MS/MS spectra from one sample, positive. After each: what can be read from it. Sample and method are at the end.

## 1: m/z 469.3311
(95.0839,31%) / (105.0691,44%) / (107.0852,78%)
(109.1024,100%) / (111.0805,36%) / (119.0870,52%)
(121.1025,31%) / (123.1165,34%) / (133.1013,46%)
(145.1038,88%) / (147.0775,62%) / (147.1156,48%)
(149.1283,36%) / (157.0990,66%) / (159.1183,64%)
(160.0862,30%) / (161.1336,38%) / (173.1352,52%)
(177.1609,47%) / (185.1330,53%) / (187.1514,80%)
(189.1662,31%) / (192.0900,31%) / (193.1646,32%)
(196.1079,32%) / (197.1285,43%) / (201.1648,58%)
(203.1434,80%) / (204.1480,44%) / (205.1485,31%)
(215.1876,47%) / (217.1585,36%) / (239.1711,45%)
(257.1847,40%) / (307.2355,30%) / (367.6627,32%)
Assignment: Ion formula C30H45O4+; adduct and structure open. Much of the strong signal is not assigned to this ion. tR 300 s.

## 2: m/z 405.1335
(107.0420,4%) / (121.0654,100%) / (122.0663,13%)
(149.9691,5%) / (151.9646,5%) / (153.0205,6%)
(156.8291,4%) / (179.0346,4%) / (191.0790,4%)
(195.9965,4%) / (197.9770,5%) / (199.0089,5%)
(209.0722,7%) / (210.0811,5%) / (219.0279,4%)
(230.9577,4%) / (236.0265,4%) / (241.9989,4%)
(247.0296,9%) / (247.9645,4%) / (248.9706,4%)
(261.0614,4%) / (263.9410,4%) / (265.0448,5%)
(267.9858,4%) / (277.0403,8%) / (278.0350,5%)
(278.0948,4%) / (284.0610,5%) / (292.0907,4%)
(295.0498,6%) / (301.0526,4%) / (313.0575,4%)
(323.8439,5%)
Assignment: Ion formula probably C24H21O6+. Another ion of the same compound would help confirm this. tR 314 s.
Fragment ions: m/z 179.0346 C9H7O4+ | m/z 153.0205 C7H5O4+ | m/z 121.0654 C8H9O+

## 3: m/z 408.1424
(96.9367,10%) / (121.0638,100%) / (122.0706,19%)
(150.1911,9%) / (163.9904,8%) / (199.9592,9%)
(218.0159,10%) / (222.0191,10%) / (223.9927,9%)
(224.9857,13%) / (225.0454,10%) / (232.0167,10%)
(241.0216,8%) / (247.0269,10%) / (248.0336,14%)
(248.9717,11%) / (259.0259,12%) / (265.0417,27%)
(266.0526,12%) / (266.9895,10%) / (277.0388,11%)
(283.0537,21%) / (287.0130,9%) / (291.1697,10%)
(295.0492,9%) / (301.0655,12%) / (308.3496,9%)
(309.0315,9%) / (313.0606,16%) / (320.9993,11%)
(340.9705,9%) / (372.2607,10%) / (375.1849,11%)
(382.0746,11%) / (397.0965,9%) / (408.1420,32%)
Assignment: Ion C21H23NNaO6+, likely [M+Na]+ of C21H23NO6; structure open. Another ion of the same compound would help confirm this. tR 315 s.
Fragment ions: m/z 408.1420 C21H23NNaO6+ (precursor) | m/z 301.0655 C14H14NaO6+ | m/z 259.0259 C13H7O6+ | m/z 248.0336 C13H7NNaO3+ | m/z 247.0269 C12H7O6+

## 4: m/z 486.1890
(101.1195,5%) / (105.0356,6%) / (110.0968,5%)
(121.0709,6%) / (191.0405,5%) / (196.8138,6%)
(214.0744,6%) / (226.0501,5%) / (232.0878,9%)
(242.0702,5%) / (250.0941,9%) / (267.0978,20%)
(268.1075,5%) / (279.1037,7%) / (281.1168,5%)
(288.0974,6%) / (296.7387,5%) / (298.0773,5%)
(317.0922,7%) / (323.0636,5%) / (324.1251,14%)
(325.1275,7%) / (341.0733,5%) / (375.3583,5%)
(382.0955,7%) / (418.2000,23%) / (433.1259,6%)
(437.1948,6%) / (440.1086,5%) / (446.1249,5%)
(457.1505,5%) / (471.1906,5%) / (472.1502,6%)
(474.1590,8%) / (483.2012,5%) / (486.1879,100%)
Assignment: Ion formula probably C27H29NNaO6+. Another ion of the same compound would help confirm this. tR 318 s.
Fragment ions: m/z 486.1879 C27H29NNaO6+ (precursor) | m/z 437.1948 C26H29O6+ | m/z 279.1037 C18H15O3+ | m/z 267.0978 C15H16NaO3+ | m/z 110.0968 C7H12N+ | m/z 105.0356 C7H5O+

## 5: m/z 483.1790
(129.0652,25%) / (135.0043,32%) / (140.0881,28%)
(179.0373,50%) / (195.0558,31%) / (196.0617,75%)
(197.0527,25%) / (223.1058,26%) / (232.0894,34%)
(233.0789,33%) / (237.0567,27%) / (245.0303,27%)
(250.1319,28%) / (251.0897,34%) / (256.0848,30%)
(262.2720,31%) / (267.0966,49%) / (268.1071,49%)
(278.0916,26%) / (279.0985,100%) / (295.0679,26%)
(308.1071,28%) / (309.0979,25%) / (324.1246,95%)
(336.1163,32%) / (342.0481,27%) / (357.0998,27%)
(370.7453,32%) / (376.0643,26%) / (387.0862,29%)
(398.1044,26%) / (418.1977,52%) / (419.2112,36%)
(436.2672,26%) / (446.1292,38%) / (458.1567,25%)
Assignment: Ion formula probably C28H28NaO6+. Another ion of the same compound would help confirm this. Much of the strong signal is not assigned to this ion. tR 318 s.

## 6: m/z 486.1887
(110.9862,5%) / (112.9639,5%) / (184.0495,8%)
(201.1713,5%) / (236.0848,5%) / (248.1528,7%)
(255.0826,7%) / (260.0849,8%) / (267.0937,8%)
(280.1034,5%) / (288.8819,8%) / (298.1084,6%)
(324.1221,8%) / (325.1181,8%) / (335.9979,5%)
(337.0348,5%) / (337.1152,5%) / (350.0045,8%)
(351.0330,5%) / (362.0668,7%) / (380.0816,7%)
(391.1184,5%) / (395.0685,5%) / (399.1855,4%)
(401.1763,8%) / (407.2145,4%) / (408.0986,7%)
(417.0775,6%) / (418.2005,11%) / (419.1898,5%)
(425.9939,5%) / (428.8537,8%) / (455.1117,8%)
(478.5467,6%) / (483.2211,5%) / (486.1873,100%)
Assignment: Ion formula probably C27H29NNaO6+. Another ion of the same compound would help confirm this. tR 319 s.

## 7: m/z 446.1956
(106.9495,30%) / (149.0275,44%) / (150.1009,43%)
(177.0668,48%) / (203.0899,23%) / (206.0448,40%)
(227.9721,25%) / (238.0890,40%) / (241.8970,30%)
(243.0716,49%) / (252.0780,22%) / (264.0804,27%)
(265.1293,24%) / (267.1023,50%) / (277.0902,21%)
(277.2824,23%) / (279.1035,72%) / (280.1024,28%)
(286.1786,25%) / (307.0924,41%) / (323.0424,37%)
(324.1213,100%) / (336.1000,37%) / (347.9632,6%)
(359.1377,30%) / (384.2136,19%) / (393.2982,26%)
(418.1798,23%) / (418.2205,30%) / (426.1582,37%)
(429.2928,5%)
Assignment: Ion formula C27H28NO5+; adduct and structure open. A better scan would help confirm this. tR 319 s.

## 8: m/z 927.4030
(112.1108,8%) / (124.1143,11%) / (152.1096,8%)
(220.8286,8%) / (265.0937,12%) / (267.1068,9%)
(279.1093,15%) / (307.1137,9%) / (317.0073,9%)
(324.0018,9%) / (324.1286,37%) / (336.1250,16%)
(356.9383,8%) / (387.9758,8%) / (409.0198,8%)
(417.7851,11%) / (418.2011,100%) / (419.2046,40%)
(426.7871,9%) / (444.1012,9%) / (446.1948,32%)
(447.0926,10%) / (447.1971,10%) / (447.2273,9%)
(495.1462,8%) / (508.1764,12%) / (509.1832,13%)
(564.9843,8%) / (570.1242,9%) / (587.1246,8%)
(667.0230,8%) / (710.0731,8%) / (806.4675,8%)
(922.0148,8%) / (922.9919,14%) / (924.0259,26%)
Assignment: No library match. No confident formula. By mass alone: 124.1143 C8H14N+, 112.1108 C7H14N+. tR 320 s.

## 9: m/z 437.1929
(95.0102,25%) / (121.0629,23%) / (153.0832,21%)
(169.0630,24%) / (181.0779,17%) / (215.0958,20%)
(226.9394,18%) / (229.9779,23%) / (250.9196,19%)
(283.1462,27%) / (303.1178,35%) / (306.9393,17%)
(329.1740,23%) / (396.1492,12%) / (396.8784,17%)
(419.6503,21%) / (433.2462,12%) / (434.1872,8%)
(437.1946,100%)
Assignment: Ion formula probably C24H30NaO6+. A better scan would help confirm this. tR 321 s.

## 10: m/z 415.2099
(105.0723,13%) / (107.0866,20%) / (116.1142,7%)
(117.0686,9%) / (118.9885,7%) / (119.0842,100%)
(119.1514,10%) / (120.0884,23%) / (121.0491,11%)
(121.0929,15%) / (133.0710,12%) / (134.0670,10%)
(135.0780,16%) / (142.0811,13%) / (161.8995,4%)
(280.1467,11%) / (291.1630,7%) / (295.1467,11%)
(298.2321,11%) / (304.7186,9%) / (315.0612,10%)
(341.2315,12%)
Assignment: Ion C24H31O6+, likely [M+H]+ of C24H30O6; structure open. tR 321 s.
Ranked candidates: Dimethyldibenzylidene sorbitol, Cc1ccc(C2OC3COC(c4ccc(C)c(C)c4)OC3C(C(O)CO)O2)cc1C as [M+H]+ 18% | Gelomulide O, CC(=O)OC1CC(OC(C)=O)C2(C)C(CCC34OC3C3=C(C)C(=O)OC3CC42)C1(C)C as [M+H-H2O]+ 8% | other 74%
Fragment ions: m/z 295.1467 C23H19+ | m/z 291.1630 C17H23O4+ | m/z 121.0491 C4H9O4+ | m/z 119.0842 C9H11+ | m/z 117.0686 C9H9+ | m/z 107.0866 C8H11+

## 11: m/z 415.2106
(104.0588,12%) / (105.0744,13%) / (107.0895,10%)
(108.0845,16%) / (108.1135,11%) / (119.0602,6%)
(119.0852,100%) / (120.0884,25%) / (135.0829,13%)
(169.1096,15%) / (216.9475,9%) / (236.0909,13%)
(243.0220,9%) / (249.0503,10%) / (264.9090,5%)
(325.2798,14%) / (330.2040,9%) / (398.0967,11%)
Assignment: Tentatively CC(=O)OCC(=CC(=O)O)CCC1C(C=O)=CC(O)C2C(C)(C)CCCC12C (C22H32O6, [M+Na]+). Much of the strong signal is not assigned to this ion. tR 324 s.

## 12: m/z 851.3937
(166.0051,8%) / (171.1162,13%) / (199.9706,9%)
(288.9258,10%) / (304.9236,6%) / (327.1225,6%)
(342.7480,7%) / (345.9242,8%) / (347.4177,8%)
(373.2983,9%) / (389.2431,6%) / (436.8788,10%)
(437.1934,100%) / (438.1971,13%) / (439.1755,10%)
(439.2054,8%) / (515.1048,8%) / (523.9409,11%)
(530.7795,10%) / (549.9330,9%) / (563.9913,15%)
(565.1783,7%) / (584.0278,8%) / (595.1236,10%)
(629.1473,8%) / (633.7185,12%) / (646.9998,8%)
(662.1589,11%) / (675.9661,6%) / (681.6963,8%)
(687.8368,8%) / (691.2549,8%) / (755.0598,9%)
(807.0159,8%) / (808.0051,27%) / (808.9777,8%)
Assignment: Ion formula probably C48H60NaO12+. A better scan would help confirm this. tR 324 s.
Fragment ions: m/z 691.2549 C39H40NaO10+ | m/z 595.1236 C31H24NaO11+ | m/z 515.1048 C28H19O10+ | m/z 389.2431 C25H34NaO2+ | m/z 373.2983 C21H41O5+

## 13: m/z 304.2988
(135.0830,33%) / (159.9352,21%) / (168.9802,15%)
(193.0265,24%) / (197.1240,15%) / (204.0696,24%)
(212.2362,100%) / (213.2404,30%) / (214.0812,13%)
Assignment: Ion formula probably C21H38N+. Much of the strong signal is not assigned to this ion. tR 333 s.

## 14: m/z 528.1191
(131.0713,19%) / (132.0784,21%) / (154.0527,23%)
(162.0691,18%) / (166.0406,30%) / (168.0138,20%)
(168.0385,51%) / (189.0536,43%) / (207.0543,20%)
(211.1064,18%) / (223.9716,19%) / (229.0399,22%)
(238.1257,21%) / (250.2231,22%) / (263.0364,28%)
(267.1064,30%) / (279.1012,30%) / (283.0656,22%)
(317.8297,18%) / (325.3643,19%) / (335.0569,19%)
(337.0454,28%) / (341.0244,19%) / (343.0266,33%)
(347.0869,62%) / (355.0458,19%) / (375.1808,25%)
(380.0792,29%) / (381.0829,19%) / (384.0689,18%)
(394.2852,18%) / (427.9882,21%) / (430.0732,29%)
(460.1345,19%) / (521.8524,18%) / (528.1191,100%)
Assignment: Tentatively Cc1c(Cc2ccccc2)c(=O)oc2cc(OCC(=O)NC(Cc3ccc(Cl)cc3)C(=O)O)ccc12 (C28H24ClNO6, [M+Na]+). Likely class: Carboxylic acids and derivatives. Another ion of the same compound would help confirm this. tR 338 s.
Fragment ions: m/z 528.1191 C28H24ClNNaO6+ (precursor) | m/z 381.0829 C20H19ClNaO4+ | m/z 341.0244 C18H10ClO5+ | m/z 238.1257 C16H16NO+ | m/z 223.9716 C7H4ClNNaO4+ | m/z 207.0543 C10H13ClNaO+ | m/z 162.0691 C7H13ClNO+ | m/z 132.0784 C7H11NNa+ | m/z 131.0713 C6H11O3+

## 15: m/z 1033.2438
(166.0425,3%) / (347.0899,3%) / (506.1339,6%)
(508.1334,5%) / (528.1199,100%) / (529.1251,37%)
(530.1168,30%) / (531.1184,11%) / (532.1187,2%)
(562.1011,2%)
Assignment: Ion formula C56H48Cl2N2NaO12+; adduct and structure open. Another ion of the same compound would help confirm this. Much of the strong signal is not assigned to this ion. tR 338 s.

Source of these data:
Instrument: maXis
Sample metadata: method: Bruker maXis qTOF, positive ESI, C18 reversed phase LC-MS/MS; run type: standard; material: natural product library compound MLS001075552
Study: NIH Natural Products Library
